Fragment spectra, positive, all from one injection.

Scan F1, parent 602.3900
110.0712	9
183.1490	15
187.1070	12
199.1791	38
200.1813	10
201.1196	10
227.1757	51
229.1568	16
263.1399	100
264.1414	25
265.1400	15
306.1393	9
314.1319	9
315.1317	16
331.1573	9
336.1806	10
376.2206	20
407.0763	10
Ion formula probably C32H52N5O6+. It comes off at 5.5 min.
Peak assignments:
- 376.2206: C15H30N5O6+
- 336.1806: C18H26NO5+
- 315.1317: C12H19N4O6+
- 306.1393: C10H20N5O6+
- 265.1400: C10H21N2O6+
- 263.1399: C14H19N2O3+
- 229.1568: C14H19N3+•
- 227.1757: C12H23N2O2+
- 183.1490: C10H19N2O+
- 110.0712: C5H8N3+

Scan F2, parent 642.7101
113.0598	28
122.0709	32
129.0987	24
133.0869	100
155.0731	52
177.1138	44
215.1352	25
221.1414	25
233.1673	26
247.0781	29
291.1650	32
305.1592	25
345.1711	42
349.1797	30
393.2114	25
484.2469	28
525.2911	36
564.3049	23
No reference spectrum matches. No formula scored well. Low-mass fragments fit 133.0869 C6H13O3+. It comes off at 5.6 min.

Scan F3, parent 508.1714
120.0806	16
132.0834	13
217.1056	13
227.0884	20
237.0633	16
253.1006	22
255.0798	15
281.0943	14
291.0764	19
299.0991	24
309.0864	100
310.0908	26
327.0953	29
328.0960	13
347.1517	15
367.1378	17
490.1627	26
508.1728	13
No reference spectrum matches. Ranked ion formulas (unconfirmed): C26H26N3O8+ 0.18. Precursor loses H2O to 490.1627. Low-mass fragments fit 120.0806 C8H10N+. It comes off at 5.6 min.

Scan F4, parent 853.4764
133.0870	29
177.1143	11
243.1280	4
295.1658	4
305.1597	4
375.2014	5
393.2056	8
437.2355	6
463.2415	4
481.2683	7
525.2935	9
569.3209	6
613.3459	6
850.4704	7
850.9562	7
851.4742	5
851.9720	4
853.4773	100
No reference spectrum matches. No formula scored well. Low-mass fragments fit 133.0870 C6H13O3+. It comes off at 5.3 min.

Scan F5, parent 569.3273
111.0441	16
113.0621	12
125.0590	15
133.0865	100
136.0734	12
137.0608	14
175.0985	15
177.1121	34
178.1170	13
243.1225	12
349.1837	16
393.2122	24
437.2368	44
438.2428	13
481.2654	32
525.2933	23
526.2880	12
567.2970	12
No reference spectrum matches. No formula scored well. It comes off at 5.4 min.

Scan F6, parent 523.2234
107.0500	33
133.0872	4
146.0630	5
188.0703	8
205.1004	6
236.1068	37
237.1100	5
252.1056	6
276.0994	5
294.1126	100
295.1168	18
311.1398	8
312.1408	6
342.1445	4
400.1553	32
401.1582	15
Ion formula probably C32H31N2O5+. It comes off at 5.6 min.
Peak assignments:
- 400.1553: C25H22NO4+
- 312.1408: C22H18NO+
- 311.1398: C18H19N2O3+
- 294.1126: C18H16NO3+
- 236.1068: C16H14NO+
- 205.1004: C16H13+
- 188.0703: C11H10NO2+
- 107.0500: C7H7O+

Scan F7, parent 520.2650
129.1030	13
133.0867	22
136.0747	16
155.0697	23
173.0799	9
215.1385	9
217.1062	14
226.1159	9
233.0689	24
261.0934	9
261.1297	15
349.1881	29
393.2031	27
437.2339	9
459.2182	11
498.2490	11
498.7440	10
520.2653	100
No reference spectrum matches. No formula scored well. Low-mass fragments fit 133.0867 C6H13O3+, 129.1030 C6H13N2O+. It comes off at 4.6 min.

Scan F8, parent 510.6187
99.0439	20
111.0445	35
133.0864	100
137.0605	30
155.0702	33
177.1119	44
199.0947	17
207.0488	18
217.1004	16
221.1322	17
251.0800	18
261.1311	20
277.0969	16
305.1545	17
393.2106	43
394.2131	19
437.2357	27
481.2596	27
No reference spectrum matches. No formula scored well. It comes off at 5.2 min.

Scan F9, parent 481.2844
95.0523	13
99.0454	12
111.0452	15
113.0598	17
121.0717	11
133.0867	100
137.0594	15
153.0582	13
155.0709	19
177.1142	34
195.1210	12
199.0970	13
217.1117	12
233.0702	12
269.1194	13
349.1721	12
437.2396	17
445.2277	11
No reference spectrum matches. No formula scored well. Low-mass fragments fit 133.0867 C6H13O3+, 111.0452 C6H7O2+, 99.0454 C5H7O2+. It comes off at 5.1 min.

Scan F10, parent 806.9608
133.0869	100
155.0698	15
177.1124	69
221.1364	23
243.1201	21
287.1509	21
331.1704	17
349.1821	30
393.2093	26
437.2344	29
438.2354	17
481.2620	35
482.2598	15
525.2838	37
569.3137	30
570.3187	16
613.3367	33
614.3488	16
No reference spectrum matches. No formula scored well. Low-mass fragments fit 133.0869 C6H13O3+. It comes off at 5.3 min.

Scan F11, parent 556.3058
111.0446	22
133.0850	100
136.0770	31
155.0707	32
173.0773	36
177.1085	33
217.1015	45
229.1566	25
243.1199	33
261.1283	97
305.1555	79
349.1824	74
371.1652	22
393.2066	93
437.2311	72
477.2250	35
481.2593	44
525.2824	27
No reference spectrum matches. No formula scored well. Low-mass fragments fit 136.0770 C8H10NO+. It comes off at 4.7 min.

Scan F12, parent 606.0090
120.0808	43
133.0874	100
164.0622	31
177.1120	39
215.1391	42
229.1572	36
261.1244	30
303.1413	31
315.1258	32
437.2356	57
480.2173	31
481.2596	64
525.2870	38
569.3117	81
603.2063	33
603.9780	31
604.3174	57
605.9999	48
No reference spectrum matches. No formula scored well. Low-mass fragments fit 120.0808 C8H10N+. It comes off at 5.5 min.

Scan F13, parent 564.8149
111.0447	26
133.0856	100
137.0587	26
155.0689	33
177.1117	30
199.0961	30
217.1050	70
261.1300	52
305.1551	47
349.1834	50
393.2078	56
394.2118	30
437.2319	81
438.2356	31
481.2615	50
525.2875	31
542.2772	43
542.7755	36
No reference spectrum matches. No formula scored well. Low-mass fragments fit 111.0447 C6H7O2+. It comes off at 4.7 min.

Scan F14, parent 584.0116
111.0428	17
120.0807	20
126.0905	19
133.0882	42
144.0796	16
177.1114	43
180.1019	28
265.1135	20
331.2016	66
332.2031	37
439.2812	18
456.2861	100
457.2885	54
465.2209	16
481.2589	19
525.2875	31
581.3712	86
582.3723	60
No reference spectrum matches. No formula scored well. Low-mass fragments fit 120.0807 C8H10N+. It comes off at 5.4 min.

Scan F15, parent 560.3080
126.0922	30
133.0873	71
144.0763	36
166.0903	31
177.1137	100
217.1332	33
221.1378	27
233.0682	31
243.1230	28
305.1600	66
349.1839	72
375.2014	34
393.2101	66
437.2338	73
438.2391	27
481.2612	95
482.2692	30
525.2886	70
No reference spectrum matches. No formula scored well. Low-mass fragments fit 144.0763 C5H10N3O2+, 126.0922 C7H12NO+. It comes off at 5.3 min.

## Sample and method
Source: Homo sapiens
Instrument: maXis
Study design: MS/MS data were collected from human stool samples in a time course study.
Material: stool
Method: maXis instrument, MS/MS
Dataset: Human Stool Study from Human Stool
Accession: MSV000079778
